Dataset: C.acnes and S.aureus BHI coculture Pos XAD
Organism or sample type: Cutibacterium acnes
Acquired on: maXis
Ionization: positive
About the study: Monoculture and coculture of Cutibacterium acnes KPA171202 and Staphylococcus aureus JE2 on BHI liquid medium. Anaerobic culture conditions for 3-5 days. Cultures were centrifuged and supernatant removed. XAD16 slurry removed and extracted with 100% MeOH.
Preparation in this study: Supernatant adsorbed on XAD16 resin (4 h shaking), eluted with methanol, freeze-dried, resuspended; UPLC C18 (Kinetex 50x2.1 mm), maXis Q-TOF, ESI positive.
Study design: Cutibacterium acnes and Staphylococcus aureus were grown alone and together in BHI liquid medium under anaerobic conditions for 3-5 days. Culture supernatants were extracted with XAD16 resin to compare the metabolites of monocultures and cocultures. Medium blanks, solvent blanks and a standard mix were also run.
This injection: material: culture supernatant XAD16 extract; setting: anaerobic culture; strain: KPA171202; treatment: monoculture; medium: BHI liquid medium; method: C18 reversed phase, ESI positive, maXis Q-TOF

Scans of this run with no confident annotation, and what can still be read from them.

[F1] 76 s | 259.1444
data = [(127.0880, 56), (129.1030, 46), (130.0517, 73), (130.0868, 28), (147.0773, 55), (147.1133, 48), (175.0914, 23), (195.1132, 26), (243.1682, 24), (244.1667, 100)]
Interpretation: No confident formula. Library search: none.

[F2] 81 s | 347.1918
data = [(129.1064, 27), (131.1198, 54), (143.1215, 42), (173.1291, 55), (175.1203, 47), (187.1074, 45, "C8H15N2O3+"), (199.0717, 30, "C8H11N2O4+"), (208.0957, 43, "C11H14NO3+"), (216.0958, 100, "C8H14N3O4+"), (217.0836, 62, "C11H11N3O2+•")]
Interpretation: Ion C14H27N4O6+, likely [M+H]+ of C14H26N4O6; structure open. A better scan would help confirm this. Estimated probability 0.89.
Structure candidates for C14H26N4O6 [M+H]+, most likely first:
- Ile-Gln-Ser, CCC(C)C(N)C(=O)NC(CCC(N)=O)C(=O)NC(CO)C(=O)O (0.07)
- Leu-Gln-Ser, CC(C)CC(N)C(=O)NC(CCC(N)=O)C(=O)NC(CO)C(=O)O (0.05)
- other (0.88)

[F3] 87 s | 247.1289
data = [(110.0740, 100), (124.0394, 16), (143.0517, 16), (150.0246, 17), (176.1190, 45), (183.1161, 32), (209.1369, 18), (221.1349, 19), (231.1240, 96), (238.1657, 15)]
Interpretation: Tentative composition C10H19N2O5+. A better scan would help confirm this. Much of the strong signal is not assigned to this ion.

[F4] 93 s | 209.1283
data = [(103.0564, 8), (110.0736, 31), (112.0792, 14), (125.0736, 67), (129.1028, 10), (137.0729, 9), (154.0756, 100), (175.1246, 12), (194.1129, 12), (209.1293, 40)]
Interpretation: Tentative composition C11H17N2O2+. Much of the strong signal is not assigned to this ion.

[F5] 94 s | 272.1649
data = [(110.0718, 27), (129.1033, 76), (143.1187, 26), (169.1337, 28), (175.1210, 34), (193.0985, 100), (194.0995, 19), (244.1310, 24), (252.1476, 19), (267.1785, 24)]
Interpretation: No confident formula. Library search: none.

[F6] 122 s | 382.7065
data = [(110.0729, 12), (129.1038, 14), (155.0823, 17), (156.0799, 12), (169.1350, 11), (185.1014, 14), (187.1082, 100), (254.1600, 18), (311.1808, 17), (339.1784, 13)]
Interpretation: Fragments with one fitting formula: 156.0799 C11H10N+. No confident formula. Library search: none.

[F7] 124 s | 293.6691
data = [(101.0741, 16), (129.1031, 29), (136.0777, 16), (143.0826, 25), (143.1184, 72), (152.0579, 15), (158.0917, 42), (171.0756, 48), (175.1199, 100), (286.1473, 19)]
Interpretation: No confident formula. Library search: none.

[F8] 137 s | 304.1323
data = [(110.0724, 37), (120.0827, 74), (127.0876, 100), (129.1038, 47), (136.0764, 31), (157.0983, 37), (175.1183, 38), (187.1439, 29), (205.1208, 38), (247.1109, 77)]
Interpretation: No confident formula. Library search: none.

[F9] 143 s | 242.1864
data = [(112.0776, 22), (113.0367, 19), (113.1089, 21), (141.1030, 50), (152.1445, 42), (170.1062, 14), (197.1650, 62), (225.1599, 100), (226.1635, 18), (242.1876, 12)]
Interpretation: Composition C12H24N3O2+; not identified further. A better scan would help confirm this.

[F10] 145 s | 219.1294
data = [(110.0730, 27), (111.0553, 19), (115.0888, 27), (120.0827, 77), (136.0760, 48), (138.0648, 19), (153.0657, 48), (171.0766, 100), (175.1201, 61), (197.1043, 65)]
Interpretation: No confident formula. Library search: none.

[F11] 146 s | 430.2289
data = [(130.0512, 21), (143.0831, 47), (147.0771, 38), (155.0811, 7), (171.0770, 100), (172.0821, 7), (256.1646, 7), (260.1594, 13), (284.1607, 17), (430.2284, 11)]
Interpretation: Ion C18H32N5O7+, likely [M+H]+ of C18H31N5O7; structure open.

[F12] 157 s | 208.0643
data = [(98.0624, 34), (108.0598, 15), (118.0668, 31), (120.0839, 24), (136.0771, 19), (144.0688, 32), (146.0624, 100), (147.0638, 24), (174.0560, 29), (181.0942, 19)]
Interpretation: Composition C7H14NO4S+; not identified further. A better scan would help confirm this.

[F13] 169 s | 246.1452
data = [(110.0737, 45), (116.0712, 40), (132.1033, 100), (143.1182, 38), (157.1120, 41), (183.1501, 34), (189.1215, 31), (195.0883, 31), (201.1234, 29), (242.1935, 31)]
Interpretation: Mass differences fit CH3NO to 201.1234. Fragments with one fitting formula: 143.1182 C7H15N2O+, 116.0712 C5H10NO2+. No confident formula. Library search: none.

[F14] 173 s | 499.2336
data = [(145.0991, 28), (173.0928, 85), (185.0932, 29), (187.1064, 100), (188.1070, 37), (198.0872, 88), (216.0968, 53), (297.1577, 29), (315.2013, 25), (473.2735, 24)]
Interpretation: No confident formula. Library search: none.

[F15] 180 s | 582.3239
data = [(129.0668, 8), (129.1036, 100), (215.1397, 73, "C13H17N3+•"), (216.1426, 12), (240.0975, 10), (240.1341, 31, "C11H18N3O3+"), (343.2325, 10, "C16H31N4O4+"), (351.1665, 13), (368.1910, 8, "C16H26N5O5+"), (582.3259, 44, "C26H44N7O8+ (precursor)")]
Interpretation: Ion C26H44N7O8+, likely [M+H]+ of C26H43N7O8; structure open. Likely class: Polypeptides. Estimated probability 0.96.
